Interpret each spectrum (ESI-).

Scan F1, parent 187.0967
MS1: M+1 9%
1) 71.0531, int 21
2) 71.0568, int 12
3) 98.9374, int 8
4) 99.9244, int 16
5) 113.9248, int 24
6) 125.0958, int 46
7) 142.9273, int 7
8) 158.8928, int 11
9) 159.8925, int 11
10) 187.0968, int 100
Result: Likely inorganic or metal-containing ion. A better scan would help confirm this. (p = 0.78). Retention time: 5.0 min. Energy setting: 21.5.

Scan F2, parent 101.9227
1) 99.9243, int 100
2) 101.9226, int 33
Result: Likely inorganic or metal-containing ion. A better scan would help confirm this. (p = 0.78) The spectrum may be mixed. Retention time: 5.0 min. Energy setting: 21.5.

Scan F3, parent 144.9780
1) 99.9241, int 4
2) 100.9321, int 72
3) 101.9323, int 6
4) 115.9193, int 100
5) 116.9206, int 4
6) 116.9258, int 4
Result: Likely inorganic or metal-containing ion. (p = 0.80) The spectrum may be mixed. Retention time: 5.0 min. Energy setting: 21.5.

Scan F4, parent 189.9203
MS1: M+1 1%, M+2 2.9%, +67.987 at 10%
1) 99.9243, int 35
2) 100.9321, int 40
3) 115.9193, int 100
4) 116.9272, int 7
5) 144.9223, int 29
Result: Likely inorganic or metal-containing ion. (p = 0.80). Retention time: 5.0 min. Energy setting: 21.5.

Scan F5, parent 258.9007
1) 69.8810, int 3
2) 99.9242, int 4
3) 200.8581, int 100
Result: Likely inorganic or metal-containing ion. A better scan would help confirm this. (p = 0.78). Retention time: 5.0 min. Energy setting: 21.5.

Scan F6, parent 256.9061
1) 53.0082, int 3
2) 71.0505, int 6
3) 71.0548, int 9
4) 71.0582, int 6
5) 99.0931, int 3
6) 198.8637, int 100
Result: Likely inorganic or metal-containing ion. (p = 0.80). Retention time: 5.0 min. Energy setting: 21.5.

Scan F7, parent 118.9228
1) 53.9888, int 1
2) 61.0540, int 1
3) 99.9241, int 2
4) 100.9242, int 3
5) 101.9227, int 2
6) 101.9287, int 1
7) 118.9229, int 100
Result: Likely inorganic or metal-containing ion. (p = 0.80). Retention time: 5.0 min. Energy setting: 21.5.

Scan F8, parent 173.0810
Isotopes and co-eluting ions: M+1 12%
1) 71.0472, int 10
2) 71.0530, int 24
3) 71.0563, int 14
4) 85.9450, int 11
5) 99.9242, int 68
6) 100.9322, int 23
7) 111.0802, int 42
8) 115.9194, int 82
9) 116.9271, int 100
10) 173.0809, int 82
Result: Likely inorganic or metal-containing ion. (p = 0.80). Retention time: 5.0 min. Energy setting: 21.5.

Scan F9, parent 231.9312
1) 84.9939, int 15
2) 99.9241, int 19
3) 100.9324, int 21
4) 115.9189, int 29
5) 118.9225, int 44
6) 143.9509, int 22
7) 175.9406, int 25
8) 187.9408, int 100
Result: Likely inorganic or metal-containing ion. (p = 0.80). Retention time: 5.0 min. Energy setting: 21.5.

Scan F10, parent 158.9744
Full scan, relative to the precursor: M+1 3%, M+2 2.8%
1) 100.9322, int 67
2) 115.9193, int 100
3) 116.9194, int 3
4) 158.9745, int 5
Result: Likely inorganic or metal-containing ion. (p = 0.80). Retention time: 5.0 min. Energy setting: 21.5.

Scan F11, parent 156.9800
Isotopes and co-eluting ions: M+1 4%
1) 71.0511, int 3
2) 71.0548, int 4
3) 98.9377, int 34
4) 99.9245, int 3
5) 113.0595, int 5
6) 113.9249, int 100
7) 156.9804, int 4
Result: Likely inorganic or metal-containing ion. (p = 0.80). Retention time: 5.0 min. Energy setting: 21.5.

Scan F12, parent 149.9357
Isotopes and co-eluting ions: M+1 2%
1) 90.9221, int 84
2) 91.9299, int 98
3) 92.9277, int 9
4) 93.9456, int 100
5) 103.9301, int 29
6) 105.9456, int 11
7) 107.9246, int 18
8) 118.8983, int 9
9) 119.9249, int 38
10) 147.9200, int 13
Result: Likely inorganic or metal-containing ion. (p = 0.80). Retention time: 5.0 min. Energy setting: 21.5.

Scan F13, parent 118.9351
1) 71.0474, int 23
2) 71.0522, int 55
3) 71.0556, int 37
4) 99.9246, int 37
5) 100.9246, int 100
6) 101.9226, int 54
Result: Likely inorganic or metal-containing ion. (p = 0.80) The spectrum may be mixed. Retention time: 5.0 min. Energy setting: 21.5.

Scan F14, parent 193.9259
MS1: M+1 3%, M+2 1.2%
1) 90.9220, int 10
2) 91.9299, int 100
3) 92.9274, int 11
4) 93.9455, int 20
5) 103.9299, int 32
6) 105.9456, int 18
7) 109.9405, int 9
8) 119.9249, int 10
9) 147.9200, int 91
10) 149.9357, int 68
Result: Likely inorganic or metal-containing ion. (p = 0.80). Retention time: 5.0 min. Energy setting: 21.5.

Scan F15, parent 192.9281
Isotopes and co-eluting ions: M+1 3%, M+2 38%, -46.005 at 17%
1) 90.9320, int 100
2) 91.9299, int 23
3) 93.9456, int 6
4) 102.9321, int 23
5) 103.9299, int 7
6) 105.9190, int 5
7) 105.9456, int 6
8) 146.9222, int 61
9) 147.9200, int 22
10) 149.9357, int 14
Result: Likely inorganic or metal-containing ion. (p = 0.80). Retention time: 5.1 min. Energy setting: 21.5.

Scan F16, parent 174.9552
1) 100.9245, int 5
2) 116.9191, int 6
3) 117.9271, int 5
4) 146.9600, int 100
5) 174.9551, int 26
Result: Likely inorganic or metal-containing ion. (p = 0.80). Retention time: 5.1 min. Energy setting: 21.5.

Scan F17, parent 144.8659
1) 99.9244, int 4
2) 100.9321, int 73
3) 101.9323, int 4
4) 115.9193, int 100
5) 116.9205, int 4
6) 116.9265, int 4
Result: Likely inorganic or metal-containing ion. (p = 0.80) The spectrum may be mixed. Retention time: 5.1 min. Energy setting: 21.5.

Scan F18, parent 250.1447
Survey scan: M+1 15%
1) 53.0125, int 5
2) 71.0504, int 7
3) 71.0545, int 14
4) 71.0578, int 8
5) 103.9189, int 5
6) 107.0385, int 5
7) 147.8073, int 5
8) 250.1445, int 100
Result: Likely inorganic or metal-containing ion. A better scan would help confirm this. (p = 0.78). Retention time: 5.1 min. Energy setting: 21.5.

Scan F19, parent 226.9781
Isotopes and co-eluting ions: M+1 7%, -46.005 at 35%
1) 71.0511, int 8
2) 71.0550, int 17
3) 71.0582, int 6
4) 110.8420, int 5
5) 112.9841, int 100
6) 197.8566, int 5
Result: Likely inorganic or metal-containing ion. (p = 0.80). Retention time: 5.1 min. Energy setting: 21.5.

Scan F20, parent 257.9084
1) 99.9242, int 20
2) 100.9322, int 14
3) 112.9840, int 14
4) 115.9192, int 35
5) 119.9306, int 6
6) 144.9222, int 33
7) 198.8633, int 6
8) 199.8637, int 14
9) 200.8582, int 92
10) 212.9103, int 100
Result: Likely inorganic or metal-containing ion. (p = 0.80). Retention time: 5.1 min. Energy setting: 21.5.

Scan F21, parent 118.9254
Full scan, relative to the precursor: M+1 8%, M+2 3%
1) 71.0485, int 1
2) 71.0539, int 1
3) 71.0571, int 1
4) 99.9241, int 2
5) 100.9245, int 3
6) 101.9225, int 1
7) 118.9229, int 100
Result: Likely inorganic or metal-containing ion. (p = 0.80). Retention time: 5.1 min. Energy setting: 21.5.

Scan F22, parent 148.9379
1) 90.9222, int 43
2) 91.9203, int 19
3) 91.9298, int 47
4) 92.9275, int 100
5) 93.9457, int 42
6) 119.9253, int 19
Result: Likely inorganic or metal-containing ion. (p = 0.80) The spectrum may be mixed. Retention time: 5.1 min. Energy setting: 21.5.

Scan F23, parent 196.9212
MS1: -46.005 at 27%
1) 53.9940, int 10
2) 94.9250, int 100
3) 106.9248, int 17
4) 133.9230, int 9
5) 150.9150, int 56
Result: Likely inorganic or metal-containing ion. A better scan would help confirm this. (p = 0.78). Retention time: 5.1 min. Energy setting: 21.5.

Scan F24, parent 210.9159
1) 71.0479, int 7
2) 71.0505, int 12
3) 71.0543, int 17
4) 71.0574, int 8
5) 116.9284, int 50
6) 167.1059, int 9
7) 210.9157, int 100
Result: Likely inorganic or metal-containing ion. A better scan would help confirm this. (p = 0.78). Retention time: 5.1 min. Energy setting: 21.5.

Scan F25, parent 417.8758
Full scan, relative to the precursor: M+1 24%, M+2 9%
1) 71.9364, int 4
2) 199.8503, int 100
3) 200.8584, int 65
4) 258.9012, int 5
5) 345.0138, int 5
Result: Likely inorganic or metal-containing ion. (p = 0.80). Retention time: 5.1 min. Energy setting: 21.5.

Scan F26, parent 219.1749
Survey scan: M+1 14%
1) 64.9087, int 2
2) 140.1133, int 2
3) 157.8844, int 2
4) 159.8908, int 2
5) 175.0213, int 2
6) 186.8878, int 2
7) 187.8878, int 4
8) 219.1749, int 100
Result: Likely inorganic or metal-containing ion. (p = 0.80). Retention time: 5.1 min. Energy setting: 21.5.

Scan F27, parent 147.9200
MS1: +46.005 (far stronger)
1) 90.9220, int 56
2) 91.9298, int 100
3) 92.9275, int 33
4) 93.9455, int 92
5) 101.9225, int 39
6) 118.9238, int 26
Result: Likely inorganic or metal-containing ion. (p = 0.80). Retention time: 5.1 min. Energy setting: 21.5.

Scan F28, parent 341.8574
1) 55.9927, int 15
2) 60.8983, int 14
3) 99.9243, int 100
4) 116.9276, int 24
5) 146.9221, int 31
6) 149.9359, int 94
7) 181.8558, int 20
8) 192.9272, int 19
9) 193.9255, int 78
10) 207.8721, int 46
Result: Likely inorganic or metal-containing ion. (p = 0.80). Retention time: 5.1 min. Energy setting: 21.5.

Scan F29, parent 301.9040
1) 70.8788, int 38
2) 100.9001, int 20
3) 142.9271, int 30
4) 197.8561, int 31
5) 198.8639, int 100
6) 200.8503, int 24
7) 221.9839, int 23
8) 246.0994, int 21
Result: Likely inorganic or metal-containing ion. (p = 0.80). Retention time: 5.1 min. Energy setting: 21.5.

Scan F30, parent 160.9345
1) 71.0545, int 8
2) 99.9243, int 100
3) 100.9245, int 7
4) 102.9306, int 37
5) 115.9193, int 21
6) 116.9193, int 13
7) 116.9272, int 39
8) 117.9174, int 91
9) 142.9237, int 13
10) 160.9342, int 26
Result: Likely inorganic or metal-containing ion. (p = 0.80) The spectrum may be mixed. Retention time: 5.1 min. Energy setting: 21.5.

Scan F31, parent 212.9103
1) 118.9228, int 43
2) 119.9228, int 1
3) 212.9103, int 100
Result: Likely inorganic or metal-containing ion. (p = 0.80). Retention time: 5.1 min. Energy setting: 21.5.

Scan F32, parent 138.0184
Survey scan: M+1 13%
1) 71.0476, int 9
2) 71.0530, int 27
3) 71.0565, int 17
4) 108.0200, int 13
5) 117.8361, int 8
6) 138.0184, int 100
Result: Likely inorganic or metal-containing ion. A better scan would help confirm this. (p = 0.78). Retention time: 5.1 min. Energy setting: 21.5.

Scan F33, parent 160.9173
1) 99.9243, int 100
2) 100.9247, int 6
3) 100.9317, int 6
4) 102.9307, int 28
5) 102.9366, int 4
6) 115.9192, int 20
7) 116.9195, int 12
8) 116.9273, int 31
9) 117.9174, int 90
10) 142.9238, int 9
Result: Likely inorganic or metal-containing ion. (p = 0.80) The spectrum may be mixed. Retention time: 5.1 min. Energy setting: 21.5.

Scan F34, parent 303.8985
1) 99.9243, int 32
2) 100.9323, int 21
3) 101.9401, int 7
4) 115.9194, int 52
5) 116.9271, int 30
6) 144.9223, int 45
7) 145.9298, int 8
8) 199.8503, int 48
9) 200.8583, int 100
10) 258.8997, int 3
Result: Likely inorganic or metal-containing ion. (p = 0.80). Retention time: 5.1 min. Energy setting: 21.5.

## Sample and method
Source: Solanum lycopersicum
Acquired on: Thermo Q Exactive Plus Orbitrap
Method: C30 reversed phase, negative mode
Extract: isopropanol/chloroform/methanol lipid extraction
Treatment: control (no waterlogging)
Strain: Moneymaker
Material: roots
Run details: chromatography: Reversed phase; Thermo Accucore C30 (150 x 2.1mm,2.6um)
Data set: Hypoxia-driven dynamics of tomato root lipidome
